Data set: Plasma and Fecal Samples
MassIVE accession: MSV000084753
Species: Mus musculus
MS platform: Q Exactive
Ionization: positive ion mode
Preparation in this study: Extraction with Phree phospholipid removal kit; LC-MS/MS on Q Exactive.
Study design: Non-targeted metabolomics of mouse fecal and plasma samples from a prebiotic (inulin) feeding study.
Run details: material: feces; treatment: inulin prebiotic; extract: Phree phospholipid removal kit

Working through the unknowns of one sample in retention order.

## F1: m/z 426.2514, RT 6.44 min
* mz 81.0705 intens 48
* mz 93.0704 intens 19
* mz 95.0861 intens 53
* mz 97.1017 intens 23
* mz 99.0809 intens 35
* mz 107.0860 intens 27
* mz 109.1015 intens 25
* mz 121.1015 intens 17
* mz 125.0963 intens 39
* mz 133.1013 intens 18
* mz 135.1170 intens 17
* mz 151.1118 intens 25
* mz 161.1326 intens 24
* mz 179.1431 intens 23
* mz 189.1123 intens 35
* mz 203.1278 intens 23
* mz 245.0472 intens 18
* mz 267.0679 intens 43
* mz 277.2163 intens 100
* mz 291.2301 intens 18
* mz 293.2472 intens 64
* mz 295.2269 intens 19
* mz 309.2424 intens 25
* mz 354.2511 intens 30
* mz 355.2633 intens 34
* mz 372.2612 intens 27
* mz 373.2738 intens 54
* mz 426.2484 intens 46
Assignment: Low-mass fragments fit 161.1326 C12H17+, 135.1170 C10H15+, 133.1013 C10H13+, 125.0963 C8H13O+, 121.1015 C9H13+, 109.1015 C8H13+, 107.0860 C8H11+, 99.0809 C6H11O+, 97.1017 C7H13+, 95.0861 C7H11+, 93.0704 C7H9+, 81.0705 C6H9+.

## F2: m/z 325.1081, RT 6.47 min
* mz 81.0705 intens 26 <C6H9+>
* mz 83.0862 intens 20
* mz 91.0548 intens 17 <C7H7+>
* mz 93.0705 intens 23 <C7H9+>
* mz 95.0861 intens 26 <C7H11+>
* mz 97.0654 intens 25 <C6H9O+>
* mz 99.0810 intens 22
* mz 105.0703 intens 16 <C8H9+>
* mz 107.0860 intens 22 <C8H11+>
* mz 109.1016 intens 28
* mz 111.0809 intens 17 <C7H11O+>
* mz 133.1014 intens 38
* mz 151.1119 intens 21
* mz 177.1275 intens 15
* mz 201.0547 intens 33 <C12H9O3+>
* mz 233.0598 intens 31 <C16H9O2+>
* mz 237.0909 intens 20 <C16H13O2+>
* mz 250.0624 intens 19 <C16H10O3+•>
* mz 261.1849 intens 15
* mz 265.0862 intens 56 <C17H13O3+>
* mz 275.1997 intens 24
* mz 289.1801 intens 26
* mz 292.0732 intens 37 <C18H12O4+•>
* mz 293.0811 intens 72 <C18H13O4+>
* mz 293.2325 intens 57
* mz 307.0966 intens 100 <C19H15O4+>
* mz 307.1908 intens 16
* mz 325.1081 intens 62 <precursor>
Assignment: Ion formula probably C19H17O5+. Another ion of the same compound would help confirm this. Estimated probability 0.83.

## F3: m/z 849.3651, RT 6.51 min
* mz 89.1079 intens 6 <C4H13N2+>
* mz 98.0605 intens 4 <C5H8NO+>
* mz 115.0870 intens 9 <C5H11N2O+>
* mz 145.0285 intens 18 <C9H5O2+>
* mz 147.0442 intens 100 <C9H7O2+>
* mz 177.0547 intens 100 <C10H9O3+>
* mz 201.0546 intens 4 <C12H9O3+>
* mz 218.1178 intens 10 <C13H16NO2+>
* mz 235.1442 intens 28 <C13H19N2O2+>
* mz 248.1281 intens 5 <C14H18NO3+>
* mz 261.1234 intens 19 <C14H17N2O3+>
* mz 265.0864 intens 5 <C17H13O3+>
* mz 265.1547 intens 21 <C14H21N2O3+>
* mz 291.1340 intens 13 <C15H19N2O4+>
* mz 293.0810 intens 10 <C18H13O4+>
* mz 307.0963 intens 22 <C19H15O4+>
* mz 308.0677 intens 13 <C16H10N3O4+>
* mz 323.0915 intens 8 <C19H15O5+>
* mz 325.1071 intens 39 <C19H17O5+>
* mz 351.0864 intens 61
* mz 413.2074 intens 8 <C23H29N2O5+>
* mz 422.1598 intens 12 <C24H24NO6+>
* mz 439.1866 intens 37 <C24H27N2O6+>
* mz 527.2866 intens 5
* mz 589.2550 intens 5 <C33H37N2O8+>
* mz 673.3235 intens 19 <C37H45N4O8+>
* mz 703.3334 intens 18 <C38H47N4O9+>
* mz 849.3610 intens 4
Assignment: Likely formula C47H52N4O11 ([M+H]+, ion C47H53N4O11+). Estimated probability 0.84.

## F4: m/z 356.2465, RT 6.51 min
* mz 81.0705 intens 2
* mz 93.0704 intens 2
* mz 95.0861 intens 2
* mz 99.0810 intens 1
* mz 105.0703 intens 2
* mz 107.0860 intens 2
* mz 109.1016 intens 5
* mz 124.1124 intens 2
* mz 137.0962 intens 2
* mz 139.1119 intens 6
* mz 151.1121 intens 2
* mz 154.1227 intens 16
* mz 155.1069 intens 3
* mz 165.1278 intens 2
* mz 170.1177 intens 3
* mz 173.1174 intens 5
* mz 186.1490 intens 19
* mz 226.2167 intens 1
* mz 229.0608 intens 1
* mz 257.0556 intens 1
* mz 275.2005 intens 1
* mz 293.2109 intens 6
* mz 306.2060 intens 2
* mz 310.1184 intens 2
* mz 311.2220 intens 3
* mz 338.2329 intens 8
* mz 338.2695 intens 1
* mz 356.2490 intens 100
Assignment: Low-mass fragments fit 165.1278 C11H17O+, 151.1121 C10H15O+, 124.1124 C8H14N+, 109.1016 C8H13+, 107.0860 C8H11+, 105.0703 C8H9+, 99.0810 C6H11O+, 95.0861 C7H11+, 93.0704 C7H9+, 81.0705 C6H9+.

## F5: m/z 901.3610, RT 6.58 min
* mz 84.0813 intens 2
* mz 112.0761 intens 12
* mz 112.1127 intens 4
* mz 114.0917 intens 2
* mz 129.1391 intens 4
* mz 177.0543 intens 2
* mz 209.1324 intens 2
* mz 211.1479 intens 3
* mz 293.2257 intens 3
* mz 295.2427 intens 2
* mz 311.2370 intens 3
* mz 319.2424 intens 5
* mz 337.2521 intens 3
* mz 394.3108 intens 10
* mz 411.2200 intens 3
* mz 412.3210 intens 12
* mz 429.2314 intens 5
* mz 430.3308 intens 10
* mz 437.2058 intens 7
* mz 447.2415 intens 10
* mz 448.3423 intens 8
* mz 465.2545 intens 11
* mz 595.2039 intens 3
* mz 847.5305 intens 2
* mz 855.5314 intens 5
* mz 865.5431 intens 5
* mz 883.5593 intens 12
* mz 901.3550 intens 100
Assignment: Low-mass fragments fit 129.1391 C7H17N2+, 114.0917 C6H12NO+, 112.1127 C7H14N+, 112.0761 C6H10NO+, 84.0813 C5H10N+. Commonly read as 84.0813 (lysine or pipecolate immonium), though other structures fit.

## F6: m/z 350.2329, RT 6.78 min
* mz 175.1121 intens 4 <C12H15O+>
* mz 189.1271 intens 3
* mz 195.1169 intens 10
* mz 209.1326 intens 2
* mz 213.1274 intens 4
* mz 250.2159 intens 2
* mz 251.1795 intens 38 <C19H23+>
* mz 269.1901 intens 100 <C19H25O+>
* mz 279.1748 intens 4
* mz 297.1850 intens 14 <C20H25O2+>
* mz 315.1956 intens 68 <C20H27O3+>
* mz 332.2225 intens 3
* mz 350.2346 intens 3 <precursor>
Assignment: Tentatively CC(C)(O)c1ccc2c(c1)C(O)CC1C(C)(C(=O)O)CCCC21C or a related isomer (C20H28O4, [M+NH4]+). Estimated probability 0.63.
Chance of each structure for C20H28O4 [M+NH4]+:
  CC(C)(O)c1ccc2c(c1)C(O)CC1C(C)(C(=O)O)CCCC21C 27%
  CC(CO)c1ccc2c(c1)C(O)CC1C(C)(C(=O)O)CCCC21C 12%
  1beta,7beta-Dihydroxydehydroabietic acid, CC(C)c1ccc2c(c1)C(O)CC1C(C)(C(=O)O)CCC(O)C21C 5%
  CC(C)(O)c1ccc2c(c1)CCC1C(C)(C(=O)O)CCC(O)C21C 3%
  CC(O)(CO)c1ccc2c(c1)CCC1C(C)(C(=O)O)CCCC21C 3%
  none of these 50%

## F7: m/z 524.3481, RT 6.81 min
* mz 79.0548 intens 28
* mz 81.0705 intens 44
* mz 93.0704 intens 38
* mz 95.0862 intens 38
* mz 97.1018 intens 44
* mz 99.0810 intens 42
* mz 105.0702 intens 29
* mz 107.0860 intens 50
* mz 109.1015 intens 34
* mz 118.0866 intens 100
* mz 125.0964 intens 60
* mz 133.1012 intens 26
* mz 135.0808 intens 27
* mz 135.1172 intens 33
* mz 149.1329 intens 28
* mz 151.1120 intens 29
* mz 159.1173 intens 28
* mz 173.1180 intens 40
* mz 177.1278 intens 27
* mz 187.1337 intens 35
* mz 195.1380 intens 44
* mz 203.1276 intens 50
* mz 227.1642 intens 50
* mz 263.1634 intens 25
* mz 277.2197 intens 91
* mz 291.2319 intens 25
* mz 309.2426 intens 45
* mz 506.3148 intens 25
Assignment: Low-mass fragments fit 173.1180 C9H17O3+, 159.1173 C12H15+, 151.1120 C10H15O+, 149.1329 C11H17+, 135.1172 C10H15+, 135.0808 C9H11O+, 133.1012 C10H13+, 125.0964 C8H13O+, 118.0866 C5H12NO2+, 109.1015 C8H13+, 107.0860 C8H11+, 105.0702 C8H9+, 99.0810 C6H11O+, 97.1018 C7H13+, 95.0862 C7H11+, 93.0704 C7H9+, 81.0705 C6H9+, 79.0548 C6H7+.

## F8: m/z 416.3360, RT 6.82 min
* mz 81.0706 intens 6 <C6H9+>
* mz 95.0861 intens 4
* mz 99.0810 intens 3
* mz 102.0555 intens 3
* mz 107.0859 intens 4
* mz 109.1016 intens 6 <C8H13+>
* mz 116.1073 intens 8 <C6H14NO+>
* mz 120.0660 intens 3
* mz 130.0502 intens 6 <C5H8NO3+>
* mz 130.1229 intens 100 <C7H16NO+>
* mz 132.0116 intens 19
* mz 139.1119 intens 3
* mz 151.1121 intens 3
* mz 155.1066 intens 3
* mz 173.1178 intens 5 <C9H17O3+>
* mz 184.1161 intens 5
* mz 187.0789 intens 16
* mz 216.1957 intens 5 <C12H26NO2+>
* mz 230.1211 intens 80
* mz 230.2116 intens 43 <C13H28NO2+>
* mz 242.1203 intens 3
* mz 288.1260 intens 3
* mz 293.2112 intens 4
* mz 302.2330 intens 16 <C16H32NO4+>
* mz 345.2047 intens 3
* mz 363.2174 intens 3
* mz 398.3300 intens 3
* mz 416.3333 intens 41 <precursor>
Assignment: Ion formula probably C23H46NO5+. Estimated probability 0.69.

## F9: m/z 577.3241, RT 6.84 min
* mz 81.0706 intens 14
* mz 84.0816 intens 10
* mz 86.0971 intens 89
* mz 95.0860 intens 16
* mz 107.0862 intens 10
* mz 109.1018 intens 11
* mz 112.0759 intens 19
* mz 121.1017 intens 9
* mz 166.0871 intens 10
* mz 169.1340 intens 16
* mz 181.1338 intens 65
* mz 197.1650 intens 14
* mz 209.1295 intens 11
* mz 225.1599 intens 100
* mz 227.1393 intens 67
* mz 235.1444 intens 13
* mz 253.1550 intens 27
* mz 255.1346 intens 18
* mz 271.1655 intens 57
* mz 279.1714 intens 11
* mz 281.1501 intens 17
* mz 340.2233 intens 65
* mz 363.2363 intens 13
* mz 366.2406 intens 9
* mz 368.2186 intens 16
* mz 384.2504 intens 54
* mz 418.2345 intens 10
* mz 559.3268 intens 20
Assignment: Low-mass fragments fit 169.1340 C9H17N2O+, 166.0871 C9H12NO2+, 121.1017 C9H13+, 112.0759 C6H10NO+, 109.1018 C8H13+, 107.0862 C8H11+, 95.0860 C7H11+, 86.0971 C5H12N+, 84.0816 C5H10N+, 81.0706 C6H9+. Commonly read as 86.0971 (leucine or isoleucine immonium), though other structures fit.

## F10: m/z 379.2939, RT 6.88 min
* mz 81.0705 intens 14 <C6H9+>
* mz 93.0704 intens 4 <C7H9+>
* mz 95.0860 intens 8 <C7H11+>
* mz 107.0858 intens 5 <C8H11+>
* mz 109.1016 intens 7 <C8H13+>
* mz 119.0857 intens 5 <C9H11+>
* mz 121.1016 intens 5 <C9H13+>
* mz 123.1171 intens 6 <C9H15+>
* mz 131.0857 intens 4 <C10H11+>
* mz 147.0805 intens 11 <C10H11O+>
* mz 149.0961 intens 4 <C10H13O+>
* mz 151.0755 intens 6 <C9H11O2+>
* mz 157.1014 intens 4
* mz 163.0754 intens 7 <C10H11O2+>
* mz 171.1167 intens 4 <C13H15+>
* mz 175.0754 intens 8 <C11H11O2+>
* mz 175.1121 intens 5 <C12H15O+>
* mz 203.1069 intens 4
* mz 227.1792 intens 6
* mz 245.1899 intens 12 <C17H25O+>
* mz 255.1741 intens 7
* mz 273.1848 intens 11
* mz 290.2116 intens 9 <C18H28NO2+>
* mz 293.2121 intens 4
* mz 344.2585 intens 45 <C22H34NO2+>
* mz 361.2007 intens 6
* mz 361.2848 intens 100 <C22H37N2O2+>
* mz 379.2969 intens 31 <precursor>
Assignment: Likely formula C22H38N2O3 ([M+H]+, ion C22H39N2O3+). Estimated probability 0.89.

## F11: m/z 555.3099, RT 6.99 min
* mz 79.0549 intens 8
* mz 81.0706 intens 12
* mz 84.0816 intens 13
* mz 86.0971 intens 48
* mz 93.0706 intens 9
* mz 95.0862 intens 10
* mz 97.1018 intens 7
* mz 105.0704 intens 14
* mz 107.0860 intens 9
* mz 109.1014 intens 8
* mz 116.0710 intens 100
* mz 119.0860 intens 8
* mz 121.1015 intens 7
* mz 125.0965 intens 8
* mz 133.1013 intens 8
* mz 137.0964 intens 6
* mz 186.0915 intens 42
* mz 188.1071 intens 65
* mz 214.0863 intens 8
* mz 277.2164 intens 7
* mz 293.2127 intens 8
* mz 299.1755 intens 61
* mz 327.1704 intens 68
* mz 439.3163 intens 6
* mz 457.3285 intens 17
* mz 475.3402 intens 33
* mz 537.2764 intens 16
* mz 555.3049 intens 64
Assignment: Candidate ion formulas, none certain: C28H47N2O7S+ (100% of fragment height). Low-mass fragments fit 137.0964 C9H13O+, 133.1013 C10H13+, 125.0965 C8H13O+, 121.1015 C9H13+, 119.0860 C9H11+, 116.0710 C5H10NO2+, 109.1014 C8H13+, 107.0860 C8H11+, 105.0704 C8H9+, 97.1018 C7H13+, 95.0862 C7H11+, 93.0706 C7H9+, 86.0971 C5H12N+, 84.0816 C5H10N+, 81.0706 C6H9+, 79.0549 C6H7+. Commonly read as 86.0971 (leucine or isoleucine immonium), though other structures fit.

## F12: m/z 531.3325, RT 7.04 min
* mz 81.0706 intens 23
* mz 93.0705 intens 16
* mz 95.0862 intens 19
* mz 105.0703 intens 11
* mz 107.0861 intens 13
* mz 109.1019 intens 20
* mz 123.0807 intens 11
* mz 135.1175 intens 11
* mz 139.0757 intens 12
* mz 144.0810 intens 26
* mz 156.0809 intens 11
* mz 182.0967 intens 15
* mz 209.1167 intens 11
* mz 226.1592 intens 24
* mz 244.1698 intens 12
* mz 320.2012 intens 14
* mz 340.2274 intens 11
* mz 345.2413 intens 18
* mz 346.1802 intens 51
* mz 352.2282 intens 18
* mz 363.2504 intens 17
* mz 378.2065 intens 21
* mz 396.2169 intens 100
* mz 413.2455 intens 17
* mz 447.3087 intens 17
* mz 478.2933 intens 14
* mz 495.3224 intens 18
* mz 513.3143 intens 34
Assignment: Low-mass fragments fit 156.0809 C11H10N+, 144.0810 C10H10N+, 135.1175 C10H15+, 123.0807 C8H11O+, 109.1019 C8H13+, 107.0861 C8H11+, 105.0703 C8H9+, 95.0862 C7H11+, 93.0705 C7H9+, 81.0706 C6H9+.

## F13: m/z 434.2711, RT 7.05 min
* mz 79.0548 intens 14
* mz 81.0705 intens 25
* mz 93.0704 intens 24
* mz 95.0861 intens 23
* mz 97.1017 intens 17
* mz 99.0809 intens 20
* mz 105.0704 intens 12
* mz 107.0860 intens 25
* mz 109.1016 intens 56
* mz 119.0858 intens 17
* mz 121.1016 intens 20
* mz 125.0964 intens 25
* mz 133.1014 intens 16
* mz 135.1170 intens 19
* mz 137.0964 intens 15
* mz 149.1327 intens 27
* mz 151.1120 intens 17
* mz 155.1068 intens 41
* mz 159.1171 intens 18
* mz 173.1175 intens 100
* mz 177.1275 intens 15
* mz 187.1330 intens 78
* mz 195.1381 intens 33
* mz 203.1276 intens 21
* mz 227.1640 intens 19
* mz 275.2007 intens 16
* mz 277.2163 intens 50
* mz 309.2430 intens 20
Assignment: Candidate ion formulas, none certain: C25H40NO3S+ (96% of fragment height); C28H36NO3+ (96% of fragment height). Low-mass fragments fit 159.1171 C12H15+, 149.1327 C11H17+, 137.0964 C9H13O+, 135.1170 C10H15+, 133.1014 C10H13+, 125.0964 C8H13O+, 121.1016 C9H13+, 119.0858 C9H11+, 109.1016 C8H13+, 107.0860 C8H11+, 105.0704 C8H9+, 99.0809 C6H11O+, 97.1017 C7H13+, 95.0861 C7H11+, 93.0704 C7H9+, 81.0705 C6H9+, 79.0548 C6H7+.

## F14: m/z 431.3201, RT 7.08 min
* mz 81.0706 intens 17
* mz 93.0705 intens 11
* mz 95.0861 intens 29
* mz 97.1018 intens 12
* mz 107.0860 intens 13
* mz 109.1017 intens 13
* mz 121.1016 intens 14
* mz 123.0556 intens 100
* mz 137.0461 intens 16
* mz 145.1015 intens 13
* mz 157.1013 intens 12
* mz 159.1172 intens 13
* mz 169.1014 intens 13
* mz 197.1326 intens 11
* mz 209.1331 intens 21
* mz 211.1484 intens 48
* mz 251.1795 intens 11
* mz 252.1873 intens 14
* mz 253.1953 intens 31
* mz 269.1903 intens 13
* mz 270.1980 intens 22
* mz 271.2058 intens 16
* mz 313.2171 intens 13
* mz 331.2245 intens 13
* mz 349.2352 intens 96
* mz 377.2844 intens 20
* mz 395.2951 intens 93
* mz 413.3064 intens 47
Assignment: Low-mass fragments fit 169.1014 C13H13+, 159.1172 C12H15+, 157.1013 C12H13+, 145.1015 C11H13+, 137.0461 C5H5N4O+, 123.0556 C6H7N2O+, 121.1016 C9H13+, 109.1017 C8H13+, 107.0860 C8H11+, 97.1018 C7H13+, 95.0861 C7H11+, 93.0705 C7H9+, 81.0706 C6H9+.

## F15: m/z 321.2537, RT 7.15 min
* mz 81.0705 intens 1
* mz 83.0498 intens 4 <C5H7O+>
* mz 93.0705 intens 1
* mz 95.0861 intens 1
* mz 101.0602 intens 19 <C5H9O2+>
* mz 107.0861 intens 1
* mz 109.1016 intens 1
* mz 133.1016 intens 1
* mz 150.1153 intens 3
* mz 151.1227 intens 1
* mz 165.0546 intens 3
* mz 165.1387 intens 6 <C10H17N2+>
* mz 221.2012 intens 36 <C14H25N2+>
* mz 261.1468 intens 1
* mz 265.1911 intens 2 <C15H25N2O2+>
* mz 289.1789 intens 1
* mz 303.2327 intens 1
* mz 321.2542 intens 100 <precursor>
Assignment: Ion formula probably C19H33N2O2+. The call may need more than this one scan. Estimated probability 0.60.

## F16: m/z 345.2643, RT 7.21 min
* mz 79.0549 intens 26 <C6H7+>
* mz 81.0706 intens 59 <C6H9+>
* mz 85.0655 intens 16 <C5H9O+>
* mz 91.0548 intens 15 <C7H7+>
* mz 93.0705 intens 53 <C7H9+>
* mz 95.0861 intens 85 <C7H11+>
* mz 97.1017 intens 19 <C7H13+>
* mz 105.0704 intens 16 <C8H9+>
* mz 107.0860 intens 48 <C8H11+>
* mz 109.1016 intens 37 <C8H13+>
* mz 113.0966 intens 20 <C7H13O+>
* mz 119.0859 intens 18 <C9H11+>
* mz 121.1015 intens 100 <C9H13+>
* mz 125.0964 intens 22 <C8H13O+>
* mz 131.0857 intens 17 <C10H11+>
* mz 133.1014 intens 23 <C10H13+>
* mz 135.1170 intens 78 <C10H15+>
* mz 139.1118 intens 32 <C9H15O+>
* mz 145.1014 intens 15 <C11H13+>
* mz 147.1170 intens 28 <C11H15+>
* mz 149.1327 intens 23 <C11H17+>
* mz 165.1276 intens 15 <C11H17O+>
* mz 259.2059 intens 34 <C18H27O+>
* mz 277.2164 intens 81 <C18H29O2+>
* mz 291.2312 intens 14 <C19H31O2+>
* mz 295.2268 intens 18 <C18H31O3+>
* mz 309.2425 intens 15 <C19H33O3+>
* mz 327.2540 intens 15 <C19H35O4+>
Assignment: A weak lead: FA 18:1;O3 methyl ester, C19H36O5, [M+H]+. Estimated probability 0.53.

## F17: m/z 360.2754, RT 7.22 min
* mz 79.0549 intens 24 <C6H7+>
* mz 81.0705 intens 53 <C6H9+>
* mz 83.0862 intens 23 <C6H11+>
* mz 93.0705 intens 37 <C7H9+>
* mz 95.0861 intens 36 <C7H11+>
* mz 97.1018 intens 22 <C7H13+>
* mz 105.0704 intens 25 <C8H9+>
* mz 107.0860 intens 56 <C8H11+>
* mz 109.1016 intens 36 <C8H13+>
* mz 119.0858 intens 29 <C9H11+>
* mz 121.1015 intens 33 <C9H13+>
* mz 125.0964 intens 36 <C8H13O+>
* mz 133.1014 intens 39 <C10H13+>
* mz 135.1170 intens 24 <C10H15+>
* mz 147.1169 intens 27 <C11H15+>
* mz 149.1327 intens 40 <C11H17+>
* mz 159.1169 intens 38 <C12H15+>
* mz 173.1174 intens 34 <C9H17O3+>
* mz 177.1275 intens 24 <C12H17O+>
* mz 187.1331 intens 26 <C10H19O3+>
* mz 193.1227 intens 37 <C12H17O2+>
* mz 195.1381 intens 58 <C12H19O2+>
* mz 203.1277 intens 24 <C10H19O4+>
* mz 225.1484 intens 23
* mz 227.1642 intens 28 <C13H23O3+>
* mz 275.2007 intens 100 <C18H27O2+>
* mz 289.2158 intens 22 <C19H29O2+>
* mz 307.2269 intens 24 <C19H31O3+>
Assignment: Likely formula C19H34O5 ([M+NH4]+, ion C19H38NO5+). Estimated probability 0.89.

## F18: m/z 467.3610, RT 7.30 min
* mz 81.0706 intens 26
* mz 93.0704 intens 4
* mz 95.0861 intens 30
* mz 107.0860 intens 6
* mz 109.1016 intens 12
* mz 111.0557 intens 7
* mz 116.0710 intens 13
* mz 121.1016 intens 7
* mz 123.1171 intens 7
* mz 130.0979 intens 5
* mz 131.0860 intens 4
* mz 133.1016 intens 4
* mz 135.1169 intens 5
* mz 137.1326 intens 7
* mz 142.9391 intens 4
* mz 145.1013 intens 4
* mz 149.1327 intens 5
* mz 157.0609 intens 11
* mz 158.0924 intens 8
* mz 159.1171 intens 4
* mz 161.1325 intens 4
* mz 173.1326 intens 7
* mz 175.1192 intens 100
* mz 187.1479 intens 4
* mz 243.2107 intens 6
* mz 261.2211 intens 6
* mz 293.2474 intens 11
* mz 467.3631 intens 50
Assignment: Low-mass fragments fit 173.1326 C13H17+, 158.0924 C6H12N3O2+, 157.0609 C6H9N2O3+, 137.1326 C10H17+, 123.1171 C9H15+, 121.1016 C9H13+, 116.0710 C5H10NO2+, 111.0557 C5H7N2O+, 109.1016 C8H13+, 107.0860 C8H11+, 95.0861 C7H11+, 81.0706 C6H9+.

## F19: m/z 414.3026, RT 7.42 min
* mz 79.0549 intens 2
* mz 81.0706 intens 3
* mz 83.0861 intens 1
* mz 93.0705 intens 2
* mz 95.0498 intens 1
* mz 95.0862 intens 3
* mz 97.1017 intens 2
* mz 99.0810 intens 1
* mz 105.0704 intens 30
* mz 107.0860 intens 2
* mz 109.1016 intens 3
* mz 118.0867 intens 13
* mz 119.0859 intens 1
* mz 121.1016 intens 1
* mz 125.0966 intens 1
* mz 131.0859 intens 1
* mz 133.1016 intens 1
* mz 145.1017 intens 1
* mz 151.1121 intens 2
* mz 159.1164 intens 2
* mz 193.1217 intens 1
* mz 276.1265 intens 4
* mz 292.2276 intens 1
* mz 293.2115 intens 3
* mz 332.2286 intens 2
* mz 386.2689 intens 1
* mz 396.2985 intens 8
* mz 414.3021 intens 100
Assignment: Candidate ion formulas, none certain: C23H44NO3S+ (83% of fragment height). Low-mass fragments fit 159.1164 C12H15+, 151.1121 C10H15O+, 118.0867 C5H12NO2+, 109.1016 C8H13+, 107.0860 C8H11+, 105.0704 C8H9+, 97.1017 C7H13+, 95.0862 C7H11+, 93.0705 C7H9+, 81.0706 C6H9+, 79.0549 C6H7+.
